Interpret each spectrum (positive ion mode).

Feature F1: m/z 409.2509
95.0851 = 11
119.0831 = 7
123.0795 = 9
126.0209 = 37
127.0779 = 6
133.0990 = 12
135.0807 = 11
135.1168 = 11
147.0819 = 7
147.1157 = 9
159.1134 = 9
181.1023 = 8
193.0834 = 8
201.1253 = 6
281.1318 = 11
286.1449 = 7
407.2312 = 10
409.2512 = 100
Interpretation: Small ions: 147.1157 C11H15+, 135.1168 C10H15+, 135.0807 C9H11O+, 95.0851 C7H11+. tR 5.5 min.

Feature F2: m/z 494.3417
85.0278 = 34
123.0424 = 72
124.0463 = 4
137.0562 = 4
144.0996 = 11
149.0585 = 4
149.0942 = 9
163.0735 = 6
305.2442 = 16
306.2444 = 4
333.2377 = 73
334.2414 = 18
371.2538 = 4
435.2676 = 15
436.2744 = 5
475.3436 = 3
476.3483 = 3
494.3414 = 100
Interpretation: Precursor loses C3H9N to 435.2676. Small ions: 85.0278 C4H5O2+. tR 5.5 min.

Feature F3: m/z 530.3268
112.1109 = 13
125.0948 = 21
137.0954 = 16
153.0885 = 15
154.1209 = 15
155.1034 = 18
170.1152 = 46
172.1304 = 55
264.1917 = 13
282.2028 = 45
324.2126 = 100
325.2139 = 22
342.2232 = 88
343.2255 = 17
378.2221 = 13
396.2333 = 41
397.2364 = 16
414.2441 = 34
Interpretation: Small ions: 112.1109 C7H14N+. tR 5.5 min.

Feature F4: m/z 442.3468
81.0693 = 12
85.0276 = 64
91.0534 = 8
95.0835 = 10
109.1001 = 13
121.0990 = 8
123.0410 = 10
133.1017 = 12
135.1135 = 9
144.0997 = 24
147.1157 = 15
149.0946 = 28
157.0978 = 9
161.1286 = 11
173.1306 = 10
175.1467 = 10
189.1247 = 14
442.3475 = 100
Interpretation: Small ions: 147.1157 C11H15+, 109.1001 C8H13+, 91.0534 C7H7+, 85.0276 C4H5O2+, 81.0693 C6H9+. tR 5.6 min.

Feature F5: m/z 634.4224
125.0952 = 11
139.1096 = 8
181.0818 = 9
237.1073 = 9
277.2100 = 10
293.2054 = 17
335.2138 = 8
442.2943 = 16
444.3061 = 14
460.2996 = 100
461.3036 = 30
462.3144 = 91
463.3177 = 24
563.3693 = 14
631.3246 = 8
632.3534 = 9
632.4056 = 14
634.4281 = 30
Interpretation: No confident match or formula. tR 5.6 min.

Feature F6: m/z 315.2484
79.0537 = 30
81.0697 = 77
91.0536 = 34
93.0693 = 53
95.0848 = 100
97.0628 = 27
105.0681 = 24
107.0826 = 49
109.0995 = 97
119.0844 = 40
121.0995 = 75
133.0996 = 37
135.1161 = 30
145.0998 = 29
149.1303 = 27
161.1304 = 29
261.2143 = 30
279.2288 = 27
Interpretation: Small ions: 95.0848 C7H11+, 93.0693 C7H9+, 91.0536 C7H7+, 81.0697 C6H9+, 79.0537 C6H7+. Commonly read as 91.0536 (benzyl or tropylium), though other structures fit. tR 5.7 min.

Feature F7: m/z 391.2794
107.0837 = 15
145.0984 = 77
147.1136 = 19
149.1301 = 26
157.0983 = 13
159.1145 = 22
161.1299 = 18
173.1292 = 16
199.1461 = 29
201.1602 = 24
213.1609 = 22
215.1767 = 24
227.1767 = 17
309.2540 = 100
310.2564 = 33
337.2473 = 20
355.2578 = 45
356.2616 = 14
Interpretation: Precursor loses 2 H2O to 355.2578, 3 H2O to 337.2473. tR 5.8 min.

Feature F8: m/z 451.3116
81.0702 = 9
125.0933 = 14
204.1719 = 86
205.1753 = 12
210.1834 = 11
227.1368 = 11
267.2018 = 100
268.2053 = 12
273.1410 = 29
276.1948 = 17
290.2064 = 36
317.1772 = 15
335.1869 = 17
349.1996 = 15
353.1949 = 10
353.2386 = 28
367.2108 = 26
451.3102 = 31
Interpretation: Small ions: 81.0702 C6H9+. tR 5.8 min.

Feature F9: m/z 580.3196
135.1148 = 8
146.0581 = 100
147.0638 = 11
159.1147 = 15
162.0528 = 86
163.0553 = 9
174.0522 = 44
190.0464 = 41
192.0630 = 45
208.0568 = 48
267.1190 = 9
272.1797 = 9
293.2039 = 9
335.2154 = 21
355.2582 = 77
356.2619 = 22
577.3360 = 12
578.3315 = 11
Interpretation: No confident match or formula. tR 5.9 min.

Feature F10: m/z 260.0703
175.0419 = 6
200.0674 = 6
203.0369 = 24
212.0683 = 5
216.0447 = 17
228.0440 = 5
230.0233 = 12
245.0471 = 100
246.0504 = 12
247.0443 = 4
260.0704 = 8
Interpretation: Ranked ion formulas (unconfirmed): C17H10NO2+ (54% of fragment height). Top candidate: [M+H]+ of C17H9NO2. tR 5.9 min.

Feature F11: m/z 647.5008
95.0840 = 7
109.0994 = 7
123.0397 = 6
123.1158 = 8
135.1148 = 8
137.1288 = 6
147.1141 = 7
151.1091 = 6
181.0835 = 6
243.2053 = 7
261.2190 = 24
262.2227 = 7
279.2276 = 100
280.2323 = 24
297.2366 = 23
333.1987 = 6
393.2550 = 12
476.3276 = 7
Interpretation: Small ions: 123.1158 C9H15+. tR 6.2 min.

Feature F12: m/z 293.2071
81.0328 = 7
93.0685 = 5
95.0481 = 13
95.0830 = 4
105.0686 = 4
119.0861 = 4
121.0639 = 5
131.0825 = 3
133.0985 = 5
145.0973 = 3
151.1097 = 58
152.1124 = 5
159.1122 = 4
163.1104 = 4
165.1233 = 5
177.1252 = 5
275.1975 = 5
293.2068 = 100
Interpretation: Not annotated. tR 6.3 min.

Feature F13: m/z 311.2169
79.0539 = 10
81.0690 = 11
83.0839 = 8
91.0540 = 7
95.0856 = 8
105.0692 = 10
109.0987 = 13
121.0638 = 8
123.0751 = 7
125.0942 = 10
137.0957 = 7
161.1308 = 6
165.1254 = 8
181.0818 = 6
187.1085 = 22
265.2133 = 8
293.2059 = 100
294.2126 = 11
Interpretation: Precursor loses H2O to 293.2059. Small ions: 105.0692 C8H9+, 95.0856 C7H11+, 91.0540 C7H7+, 81.0690 C6H9+, 79.0539 C6H7+. Ranked ion formulas (unconfirmed): C13H31N2O6+ (63% of fragment height). tR 6.3 min.

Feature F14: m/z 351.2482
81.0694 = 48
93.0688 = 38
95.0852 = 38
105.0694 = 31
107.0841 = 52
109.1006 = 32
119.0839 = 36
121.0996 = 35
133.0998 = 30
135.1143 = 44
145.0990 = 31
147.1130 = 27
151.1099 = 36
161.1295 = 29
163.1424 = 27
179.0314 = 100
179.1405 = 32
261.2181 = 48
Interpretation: Small ions: 133.0998 C10H13+, 109.1006 C8H13+, 105.0694 C8H9+, 95.0852 C7H11+, 93.0688 C7H9+, 81.0694 C6H9+. tR 6.3 min.

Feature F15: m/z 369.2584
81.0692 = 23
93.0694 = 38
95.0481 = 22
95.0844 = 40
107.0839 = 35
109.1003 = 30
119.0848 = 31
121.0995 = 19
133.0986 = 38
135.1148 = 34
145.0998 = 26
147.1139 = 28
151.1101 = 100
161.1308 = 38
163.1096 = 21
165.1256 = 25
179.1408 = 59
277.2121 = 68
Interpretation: Small ions: 145.0998 C11H13+, 119.0848 C9H11+, 109.1003 C8H13+, 95.0844 C7H11+, 93.0694 C7H9+, 81.0692 C6H9+. tR 6.4 min.

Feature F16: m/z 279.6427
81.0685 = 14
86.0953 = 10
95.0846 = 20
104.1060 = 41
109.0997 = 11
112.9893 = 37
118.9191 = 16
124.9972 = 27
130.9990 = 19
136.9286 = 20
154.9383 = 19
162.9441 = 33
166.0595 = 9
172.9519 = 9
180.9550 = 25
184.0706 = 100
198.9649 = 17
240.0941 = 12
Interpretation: Not annotated. tR 6.4 min.

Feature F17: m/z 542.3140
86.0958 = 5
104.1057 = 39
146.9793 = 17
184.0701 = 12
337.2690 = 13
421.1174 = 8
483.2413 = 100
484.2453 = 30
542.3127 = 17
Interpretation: Precursor loses C3H9N to 483.2413. Small ions: 104.1057 C5H14NO+, 86.0958 C5H12N+. Commonly read as 104.1057 (choline), though other structures fit. tR 6.4 min.

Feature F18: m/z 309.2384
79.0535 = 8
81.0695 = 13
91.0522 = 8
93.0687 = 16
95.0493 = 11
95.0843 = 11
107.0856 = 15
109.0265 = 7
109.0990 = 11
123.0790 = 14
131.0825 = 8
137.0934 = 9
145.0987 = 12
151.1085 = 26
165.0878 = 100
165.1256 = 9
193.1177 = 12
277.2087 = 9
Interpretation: Small ions: 107.0856 C8H11+, 95.0843 C7H11+, 95.0493 C6H7O+, 93.0687 C7H9+, 81.0695 C6H9+, 79.0535 C6H7+. tR 6.5 min.

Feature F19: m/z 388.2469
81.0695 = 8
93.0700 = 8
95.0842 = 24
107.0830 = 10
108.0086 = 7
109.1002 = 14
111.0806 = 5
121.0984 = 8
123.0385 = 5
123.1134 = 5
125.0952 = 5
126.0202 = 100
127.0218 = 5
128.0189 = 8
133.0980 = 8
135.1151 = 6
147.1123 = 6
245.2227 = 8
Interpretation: Small ions: 147.1123 C6H15N2O2+, 111.0806 C7H11O+, 109.1002 C8H13+, 93.0700 C7H9+, 81.0695 C6H9+. tR 6.5 min.

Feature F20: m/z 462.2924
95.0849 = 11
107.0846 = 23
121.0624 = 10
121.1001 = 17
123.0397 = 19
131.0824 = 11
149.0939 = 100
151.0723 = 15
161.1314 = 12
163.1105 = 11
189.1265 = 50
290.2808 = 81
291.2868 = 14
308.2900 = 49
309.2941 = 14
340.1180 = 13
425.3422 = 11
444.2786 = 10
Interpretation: Small ions: 161.1314 C12H17+, 121.1001 C9H13+, 107.0846 C8H11+, 95.0849 C7H11+. tR 6.5 min.

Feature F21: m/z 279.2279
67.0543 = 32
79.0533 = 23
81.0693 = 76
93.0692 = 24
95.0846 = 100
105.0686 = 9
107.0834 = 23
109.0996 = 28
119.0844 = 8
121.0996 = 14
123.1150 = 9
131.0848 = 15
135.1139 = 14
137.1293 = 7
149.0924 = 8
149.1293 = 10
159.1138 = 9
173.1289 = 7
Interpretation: Small ions: 79.0533 C6H7+, 67.0543 C5H7+. tR 6.6 min.

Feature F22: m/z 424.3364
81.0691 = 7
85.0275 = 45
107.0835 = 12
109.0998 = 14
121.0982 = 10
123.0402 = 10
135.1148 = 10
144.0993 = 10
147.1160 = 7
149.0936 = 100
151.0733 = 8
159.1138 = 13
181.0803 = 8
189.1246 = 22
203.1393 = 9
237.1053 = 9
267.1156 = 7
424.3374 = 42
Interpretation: Small ions: 147.1160 C11H15+, 85.0275 C4H5O2+, 81.0691 C6H9+. tR 6.6 min.

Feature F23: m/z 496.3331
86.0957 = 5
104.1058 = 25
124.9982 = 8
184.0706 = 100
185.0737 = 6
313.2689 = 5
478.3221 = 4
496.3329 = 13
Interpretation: Small ions: 104.1058 C5H14NO+, 86.0957 C5H12N+. Commonly read as 104.1058 (choline), though other structures fit. tR 6.6 min.

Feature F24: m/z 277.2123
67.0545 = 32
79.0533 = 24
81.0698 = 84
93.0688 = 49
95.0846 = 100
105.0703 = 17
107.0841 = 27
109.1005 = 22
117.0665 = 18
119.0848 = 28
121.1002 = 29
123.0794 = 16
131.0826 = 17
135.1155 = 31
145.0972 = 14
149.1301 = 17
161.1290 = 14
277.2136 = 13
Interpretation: Small ions: 109.1005 C8H13+, 95.0846 C7H11+, 81.0698 C6H9+, 67.0545 C5H7+. tR 6.7 min.

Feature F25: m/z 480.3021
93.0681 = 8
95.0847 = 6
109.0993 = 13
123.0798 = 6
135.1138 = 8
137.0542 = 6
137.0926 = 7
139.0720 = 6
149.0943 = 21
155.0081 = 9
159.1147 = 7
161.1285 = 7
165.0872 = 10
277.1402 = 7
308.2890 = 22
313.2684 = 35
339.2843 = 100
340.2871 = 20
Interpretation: Precursor loses C2H8NO4P to 339.2843. Small ions: 95.0847 C7H11+. tR 6.7 min.

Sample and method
Sample origin: Mus musculus
MS platform: maXis
Preparation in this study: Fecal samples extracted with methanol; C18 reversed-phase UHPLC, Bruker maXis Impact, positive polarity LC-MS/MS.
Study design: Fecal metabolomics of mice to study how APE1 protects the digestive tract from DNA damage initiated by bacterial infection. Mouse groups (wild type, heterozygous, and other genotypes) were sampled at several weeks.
Run details: material: feces; method: C18 RP-UHPLC, positive mode, maXis Impact; extract: methanol
Title: SEED Mouse Fecal
MassIVE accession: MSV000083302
